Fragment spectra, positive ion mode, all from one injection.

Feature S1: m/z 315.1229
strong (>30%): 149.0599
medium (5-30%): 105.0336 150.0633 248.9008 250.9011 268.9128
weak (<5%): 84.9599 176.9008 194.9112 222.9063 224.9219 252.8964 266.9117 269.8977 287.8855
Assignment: Likely Diethylene glycol dibenzoate, O=C(OCCOCCOC(=O)c1ccccc1)c1ccccc1 (C18H18O5, [M+H]+). Likely class: Benzene and substituted derivatives. tR 8.3 min.
Ranked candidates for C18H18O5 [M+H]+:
  Diethylene glycol dibenzoate, O=C(OCCOCCOC(=O)c1ccccc1)c1ccccc1 0.84
  something else 0.16
Peak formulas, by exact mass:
  105.0336 = C7H5O+ benzoyl
  149.0599 = C9H9O2+ (piece *CCOC(=O)c1ccccc1)

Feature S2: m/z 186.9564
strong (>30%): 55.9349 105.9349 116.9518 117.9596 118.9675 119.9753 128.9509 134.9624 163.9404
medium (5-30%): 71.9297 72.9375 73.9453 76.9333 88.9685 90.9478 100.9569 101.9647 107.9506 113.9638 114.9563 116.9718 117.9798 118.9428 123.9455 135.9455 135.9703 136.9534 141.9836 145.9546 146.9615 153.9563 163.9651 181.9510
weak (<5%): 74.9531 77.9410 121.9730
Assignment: Likely inorganic or metal-containing ion. tR 8.3 min.

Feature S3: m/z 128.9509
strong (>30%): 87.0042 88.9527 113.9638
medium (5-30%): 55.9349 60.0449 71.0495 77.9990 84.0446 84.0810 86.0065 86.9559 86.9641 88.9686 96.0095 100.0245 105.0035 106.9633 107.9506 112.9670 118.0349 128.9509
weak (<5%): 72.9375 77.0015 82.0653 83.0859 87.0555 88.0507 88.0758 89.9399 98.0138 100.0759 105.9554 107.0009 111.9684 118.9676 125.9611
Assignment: No formula scored well. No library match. tR 8.4 min.

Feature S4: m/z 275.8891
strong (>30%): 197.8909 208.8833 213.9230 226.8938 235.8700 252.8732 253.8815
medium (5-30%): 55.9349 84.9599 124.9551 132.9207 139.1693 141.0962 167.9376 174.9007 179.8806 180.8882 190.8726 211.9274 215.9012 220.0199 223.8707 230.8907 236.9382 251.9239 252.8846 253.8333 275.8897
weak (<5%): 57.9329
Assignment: Likely inorganic or metal-containing ion. tR 8.4 min.

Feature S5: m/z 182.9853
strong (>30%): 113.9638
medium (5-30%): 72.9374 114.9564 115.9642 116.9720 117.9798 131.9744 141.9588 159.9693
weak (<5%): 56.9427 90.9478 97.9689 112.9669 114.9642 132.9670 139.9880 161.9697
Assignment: Likely inorganic or metal-containing ion. tR 8.4 min.

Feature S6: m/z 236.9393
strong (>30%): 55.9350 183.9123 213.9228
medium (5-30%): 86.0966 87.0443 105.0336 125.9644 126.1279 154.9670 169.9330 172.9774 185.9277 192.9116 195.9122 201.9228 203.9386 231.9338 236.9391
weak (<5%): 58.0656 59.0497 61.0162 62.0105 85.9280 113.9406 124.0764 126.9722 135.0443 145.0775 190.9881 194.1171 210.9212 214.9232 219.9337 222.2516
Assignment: Likely inorganic or metal-containing ion. tR 8.4 min.

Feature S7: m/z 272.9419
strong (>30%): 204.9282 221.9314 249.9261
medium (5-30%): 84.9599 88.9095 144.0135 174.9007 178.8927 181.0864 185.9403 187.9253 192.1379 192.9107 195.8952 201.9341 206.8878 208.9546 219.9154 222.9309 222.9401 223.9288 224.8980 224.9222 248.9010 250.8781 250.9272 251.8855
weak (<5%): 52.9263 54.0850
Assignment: Likely inorganic or metal-containing ion. tR 8.4 min.

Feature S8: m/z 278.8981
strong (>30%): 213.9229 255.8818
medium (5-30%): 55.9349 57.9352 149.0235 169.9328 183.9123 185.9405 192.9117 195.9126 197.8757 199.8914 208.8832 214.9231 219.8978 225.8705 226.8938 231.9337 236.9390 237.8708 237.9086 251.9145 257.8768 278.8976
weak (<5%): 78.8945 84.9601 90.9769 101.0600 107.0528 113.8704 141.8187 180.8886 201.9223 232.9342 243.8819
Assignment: Likely inorganic or metal-containing ion. tR 8.4 min.

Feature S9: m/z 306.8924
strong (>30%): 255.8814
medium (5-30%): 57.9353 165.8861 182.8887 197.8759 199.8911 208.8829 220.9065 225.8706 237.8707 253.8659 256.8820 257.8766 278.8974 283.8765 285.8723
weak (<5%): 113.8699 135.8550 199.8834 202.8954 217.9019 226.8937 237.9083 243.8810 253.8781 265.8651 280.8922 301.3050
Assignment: Likely inorganic or metal-containing ion. tR 8.4 min.

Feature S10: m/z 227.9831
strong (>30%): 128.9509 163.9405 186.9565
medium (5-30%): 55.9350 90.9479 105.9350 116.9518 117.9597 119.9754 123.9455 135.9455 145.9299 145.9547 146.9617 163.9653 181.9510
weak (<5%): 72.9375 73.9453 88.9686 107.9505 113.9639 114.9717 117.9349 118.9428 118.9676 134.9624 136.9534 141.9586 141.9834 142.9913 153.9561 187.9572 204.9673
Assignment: Likely inorganic or metal-containing ion. tR 8.4 min.

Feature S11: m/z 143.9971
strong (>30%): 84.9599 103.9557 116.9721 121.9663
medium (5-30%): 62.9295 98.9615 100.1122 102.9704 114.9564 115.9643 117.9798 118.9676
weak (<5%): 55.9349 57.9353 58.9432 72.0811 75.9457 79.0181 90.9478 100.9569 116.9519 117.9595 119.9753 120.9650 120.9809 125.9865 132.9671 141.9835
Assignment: Likely inorganic or metal-containing ion. tR 8.4 min.

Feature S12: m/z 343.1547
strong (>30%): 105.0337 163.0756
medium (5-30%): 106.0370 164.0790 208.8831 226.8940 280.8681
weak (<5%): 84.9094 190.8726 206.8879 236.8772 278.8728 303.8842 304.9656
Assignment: Tentatively Di(propylene glycol) dibenzoate, CC(COCC(C)OC(=O)c1ccccc1)OC(=O)c1ccccc1 (C20H22O5, [M+H]+). tR 8.5 min.
Ranked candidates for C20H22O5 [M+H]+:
  Di(propylene glycol) dibenzoate, CC(COCC(C)OC(=O)c1ccccc1)OC(=O)c1ccccc1 0.55
  2-(2-benzoyloxypropoxy)propyl benzoate, CC(COC(=O)c1ccccc1)OCC(C)OC(=O)c1ccccc1 0.15
  2-(1-benzoyloxypropan-2-yloxy)propyl benzoate, CC(COC(=O)c1ccccc1)OC(C)COC(=O)c1ccccc1 0.05
  3-(3-benzoyloxypropoxy)propyl benzoate, O=C(OCCCOCCCOC(=O)c1ccccc1)c1ccccc1 0.04
  1-(1-benzoyloxypropoxy)propyl benzoate, CCC(OC(=O)c1ccccc1)OC(CC)OC(=O)c1ccccc1 0.04
  something else 0.17
Peak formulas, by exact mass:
  105.0337 = C7H5O+
  163.0756 = C10H11O2+ (C10H12O3 lost)

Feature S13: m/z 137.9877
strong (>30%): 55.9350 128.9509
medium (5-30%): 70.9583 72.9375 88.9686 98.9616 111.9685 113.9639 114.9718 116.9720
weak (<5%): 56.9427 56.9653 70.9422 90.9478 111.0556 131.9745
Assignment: Likely inorganic or metal-containing ion. tR 8.5 min.

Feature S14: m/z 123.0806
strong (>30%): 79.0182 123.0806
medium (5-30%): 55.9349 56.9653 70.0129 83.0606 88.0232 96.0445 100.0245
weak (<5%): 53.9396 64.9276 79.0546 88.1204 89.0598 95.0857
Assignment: Composition C8H11O+; not identified further. Possibly formed in the source. tR 8.5 min.

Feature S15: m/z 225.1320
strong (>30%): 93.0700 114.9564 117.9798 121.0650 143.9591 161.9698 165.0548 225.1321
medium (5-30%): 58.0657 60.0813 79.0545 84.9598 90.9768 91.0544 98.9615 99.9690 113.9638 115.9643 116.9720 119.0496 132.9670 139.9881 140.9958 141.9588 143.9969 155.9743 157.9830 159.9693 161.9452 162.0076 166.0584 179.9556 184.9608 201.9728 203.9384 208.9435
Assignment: Best ion formula, uncertain: C12H18NO3+. What was isolated is the M+1 isotope of that ion. tR 8.5 min.

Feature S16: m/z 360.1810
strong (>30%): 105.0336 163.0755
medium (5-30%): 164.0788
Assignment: Tentatively Di(propylene glycol) dibenzoate, CC(COCC(C)OC(=O)c1ccccc1)OC(=O)c1ccccc1 (C20H22O5, [M+NH4]+). Likely class: Benzene and substituted derivatives. tR 8.5 min.
Ranked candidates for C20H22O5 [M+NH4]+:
  Di(propylene glycol) dibenzoate, CC(COCC(C)OC(=O)c1ccccc1)OC(=O)c1ccccc1 0.63
  2-(2-benzoyloxypropoxy)propyl benzoate, CC(COC(=O)c1ccccc1)OCC(C)OC(=O)c1ccccc1 0.14
  2-(1-benzoyloxypropan-2-yloxy)propyl benzoate, CC(COC(=O)c1ccccc1)OC(C)COC(=O)c1ccccc1 0.06
  3-(3-benzoyloxypropoxy)propyl benzoate, O=C(OCCCOCCCOC(=O)c1ccccc1)c1ccccc1 0.04
  something else 0.13
Peak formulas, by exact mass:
  105.0336 = C7H5O+
  163.0755 = C10H11O2+ (C10H15NO3 lost)

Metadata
Source: Mus musculus
MS platform: Q Exactive
Material: serum
Method: C18 positive mode DDA Q Exactive
Data set: Maternal Infant Mouse Antibiotics
Keywords: antibiotics, milk
